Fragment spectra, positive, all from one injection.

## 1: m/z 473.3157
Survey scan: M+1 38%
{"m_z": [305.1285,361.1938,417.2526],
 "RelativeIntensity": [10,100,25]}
Tentative composition C29H46O3P+. Class: Benzene and substituted derivatives. Estimated probability 0.72. It comes off at 0.5 min.
Fragment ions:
305.1285 C17H22O3P+
361.1938 C21H30O3P+
417.2526 C25H38O3P+
Ranked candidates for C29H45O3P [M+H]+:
CC(C)(C)c1ccc(OP(C)(=O)Oc2ccc(C(C)(C)C)cc2C(C)(C)C)c(C(C)(C)C)c1, p=30%
bis(2,4-ditert-butylphenyl) methyl phosphite, COP(Oc1ccc(C(C)(C)C)cc1C(C)(C)C)Oc1ccc(C(C)(C)C)cc1C(C)(C)C, p=11%
Cc1cc(C(C)(C)C)c(OP(O)Oc2ccc(C(C)(C)C)cc2C(C)(C)C)c(C(C)(C)C)c1, p=4%
Cc1cc(C(C)(C)C)cc(C(C)(C)C)c1OP(O)Oc1ccc(C(C)(C)C)cc1C(C)(C)C, p=3%
other, p=52%

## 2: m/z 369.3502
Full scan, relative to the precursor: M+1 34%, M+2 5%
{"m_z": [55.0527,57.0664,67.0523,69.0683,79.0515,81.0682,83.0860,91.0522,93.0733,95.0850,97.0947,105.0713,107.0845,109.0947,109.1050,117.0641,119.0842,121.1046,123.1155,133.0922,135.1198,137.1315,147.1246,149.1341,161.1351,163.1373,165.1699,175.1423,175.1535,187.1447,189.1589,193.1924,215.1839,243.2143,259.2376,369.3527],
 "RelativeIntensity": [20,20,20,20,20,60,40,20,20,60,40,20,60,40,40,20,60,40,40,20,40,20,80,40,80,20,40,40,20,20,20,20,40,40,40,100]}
Tentative composition C27H45+. Much of the strong signal is not assigned to this ion. It comes off at 0.4 min.

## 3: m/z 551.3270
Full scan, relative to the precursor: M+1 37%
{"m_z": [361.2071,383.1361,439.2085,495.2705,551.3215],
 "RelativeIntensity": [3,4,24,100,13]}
No formula scored well. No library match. It comes off at 0.5 min.

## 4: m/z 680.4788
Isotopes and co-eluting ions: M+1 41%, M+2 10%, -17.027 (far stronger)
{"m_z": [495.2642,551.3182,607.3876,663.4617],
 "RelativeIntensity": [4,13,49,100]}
Ion formula C42H67NO4P+; adduct and structure open. Another ion of the same compound would help confirm this. It comes off at 0.5 min.

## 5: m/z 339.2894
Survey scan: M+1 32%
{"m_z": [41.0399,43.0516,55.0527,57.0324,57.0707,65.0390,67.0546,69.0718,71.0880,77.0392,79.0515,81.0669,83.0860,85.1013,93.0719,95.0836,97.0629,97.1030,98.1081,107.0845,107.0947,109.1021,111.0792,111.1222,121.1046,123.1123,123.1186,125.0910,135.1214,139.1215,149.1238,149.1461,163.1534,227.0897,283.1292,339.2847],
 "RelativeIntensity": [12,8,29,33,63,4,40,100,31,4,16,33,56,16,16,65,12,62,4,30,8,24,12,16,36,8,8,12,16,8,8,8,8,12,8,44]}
Ion formula C21H39O3+; adduct and structure open. A better scan would help confirm this. Much of the strong signal is not assigned to this ion. It comes off at 0.5 min.

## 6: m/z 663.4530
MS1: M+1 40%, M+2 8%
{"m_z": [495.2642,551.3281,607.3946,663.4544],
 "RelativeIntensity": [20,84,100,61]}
[M+H]+ of C42H63O4P, probably Tris(2,4-di-tert-butylphenyl)phosphate, CC(C)(C)c1ccc(OP(=O)(Oc2ccc(C(C)(C)C)cc2C(C)(C)C)Oc2ccc(C(C)(C)C)cc2C(C)(C)C)c(C(C)(C)C)c1. Class: Organic phosphoric acids and derivatives. Estimated probability 0.78. It comes off at 0.5 min.
Fragment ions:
495.2642 C30H40O4P+
551.3281 C34H48O4P+
607.3946 C38H56O4P+
663.4544 C42H64O4P+ precursor
Ranked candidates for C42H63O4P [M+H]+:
Tris(2,4-di-tert-butylphenyl)phosphate, CC(C)(C)c1ccc(OP(=O)(Oc2ccc(C(C)(C)C)cc2C(C)(C)C)Oc2ccc(C(C)(C)C)cc2C(C)(C)C)c(C(C)(C)C)c1, p=78%
other, p=22%

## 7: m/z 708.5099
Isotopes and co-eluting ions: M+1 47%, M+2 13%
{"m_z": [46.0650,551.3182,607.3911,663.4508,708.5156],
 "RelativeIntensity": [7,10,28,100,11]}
Losses from the precursor: C2H7N to 663.4508. By mass alone: 46.0650 C2H8N+. No formula scored well. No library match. It comes off at 0.5 min.

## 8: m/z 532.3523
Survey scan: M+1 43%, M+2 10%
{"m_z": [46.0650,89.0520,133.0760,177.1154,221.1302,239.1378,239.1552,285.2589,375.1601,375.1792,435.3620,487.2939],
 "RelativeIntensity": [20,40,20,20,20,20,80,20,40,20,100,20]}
Losses from the precursor: C2H7N to 487.2939. By mass alone: 46.0650 C2H8N+. No formula scored well. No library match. It comes off at 0.4 min.

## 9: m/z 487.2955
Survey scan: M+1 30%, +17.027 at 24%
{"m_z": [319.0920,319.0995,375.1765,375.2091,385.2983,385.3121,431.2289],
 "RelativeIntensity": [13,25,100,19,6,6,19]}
Tentative composition C29H44O4P+. Much of the strong signal is not assigned to this ion. It comes off at 0.4 min.

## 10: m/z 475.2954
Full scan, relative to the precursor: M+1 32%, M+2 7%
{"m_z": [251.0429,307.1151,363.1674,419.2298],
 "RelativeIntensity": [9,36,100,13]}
Ion formula C28H44O4P+; adduct and structure open. A better scan would help confirm this. Much of the strong signal is not assigned to this ion. It comes off at 0.4 min.

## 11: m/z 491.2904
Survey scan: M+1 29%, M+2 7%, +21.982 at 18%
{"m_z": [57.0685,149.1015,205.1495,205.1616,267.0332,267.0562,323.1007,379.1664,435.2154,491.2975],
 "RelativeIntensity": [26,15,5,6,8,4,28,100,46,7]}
Likely formula C28H43O5P ([M+H]+, ion C28H44O5P+). A better scan would help confirm this. Estimated probability 0.91. It comes off at 0.3 min.
Fragment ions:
57.0685 C4H9+
379.1664 C20H28O5P+

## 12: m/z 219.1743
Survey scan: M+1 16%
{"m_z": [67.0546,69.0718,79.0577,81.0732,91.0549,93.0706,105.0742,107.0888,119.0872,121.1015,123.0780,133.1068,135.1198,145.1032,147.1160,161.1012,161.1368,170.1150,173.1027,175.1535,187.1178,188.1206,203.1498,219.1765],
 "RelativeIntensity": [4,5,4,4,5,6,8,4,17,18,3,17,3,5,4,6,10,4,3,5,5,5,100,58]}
By mass alone: 121.1015 C9H13+, 93.0706 C7H9+, 91.0549 C7H7+. No formula scored well. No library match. It comes off at 0.5 min.

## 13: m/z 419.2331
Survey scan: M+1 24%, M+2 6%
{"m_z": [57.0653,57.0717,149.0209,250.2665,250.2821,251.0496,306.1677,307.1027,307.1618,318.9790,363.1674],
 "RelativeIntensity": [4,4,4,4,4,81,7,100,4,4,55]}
Tentative composition C24H36O4P+. May be an in-source fragment. Much of the strong signal is not assigned to this ion. It comes off at 0.4 min.

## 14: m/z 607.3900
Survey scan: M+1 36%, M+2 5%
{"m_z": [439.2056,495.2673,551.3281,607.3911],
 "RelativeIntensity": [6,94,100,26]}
Likely formula C38H55O4P ([M+H]+, ion C38H56O4P+). Estimated probability 0.87. It comes off at 0.4 min.
Fragment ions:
439.2056 C26H32O4P+
495.2673 C30H40O4P+
551.3281 C34H48O4P+
607.3911 C38H56O4P+ precursor
Ranked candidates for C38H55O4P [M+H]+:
CC(C)(C)c1ccc(OP(=O)(Oc2ccc(C(C)(C)C)cc2C(C)(C)C)Oc2ccc(C(C)(C)C)cc2C(C)(C)C)cc1 (in silico), p=17%
(2-tert-butylphenyl) bis(2,4-ditert-butylphenyl) phosphate, CC(C)(C)c1ccc(OP(=O)(Oc2ccccc2C(C)(C)C)Oc2ccc(C(C)(C)C)cc2C(C)(C)C)c(C(C)(C)C)c1, p=3%
other, p=80%

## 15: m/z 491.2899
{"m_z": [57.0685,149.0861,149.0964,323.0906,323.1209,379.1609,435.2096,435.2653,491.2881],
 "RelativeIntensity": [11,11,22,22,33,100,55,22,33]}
Ion formula C28H44O5P+; adduct and structure open. A better scan would help confirm this. Much of the strong signal is not assigned to this ion. It comes off at 0.4 min.

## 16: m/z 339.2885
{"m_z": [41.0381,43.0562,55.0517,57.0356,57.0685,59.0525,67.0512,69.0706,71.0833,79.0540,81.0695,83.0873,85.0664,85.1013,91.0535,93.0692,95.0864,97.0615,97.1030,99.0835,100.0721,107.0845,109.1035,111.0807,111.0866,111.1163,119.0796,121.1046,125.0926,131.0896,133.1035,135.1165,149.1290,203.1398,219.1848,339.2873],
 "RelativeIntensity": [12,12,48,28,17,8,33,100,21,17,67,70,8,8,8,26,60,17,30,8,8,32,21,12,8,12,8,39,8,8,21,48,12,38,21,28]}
Ion formula C21H39O3+; adduct and structure open. A better scan would help confirm this. It comes off at 0.5 min.

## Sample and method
Source: Homo sapiens
Acquired on: ABI Sciex 6600 TripleTOF
Study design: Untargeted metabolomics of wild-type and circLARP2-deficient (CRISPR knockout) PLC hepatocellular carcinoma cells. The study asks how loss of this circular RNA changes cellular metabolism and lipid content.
Material: Cultured cells
Strain: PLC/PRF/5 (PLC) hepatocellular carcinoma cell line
Genotype: circLARP2 knockout
Sample: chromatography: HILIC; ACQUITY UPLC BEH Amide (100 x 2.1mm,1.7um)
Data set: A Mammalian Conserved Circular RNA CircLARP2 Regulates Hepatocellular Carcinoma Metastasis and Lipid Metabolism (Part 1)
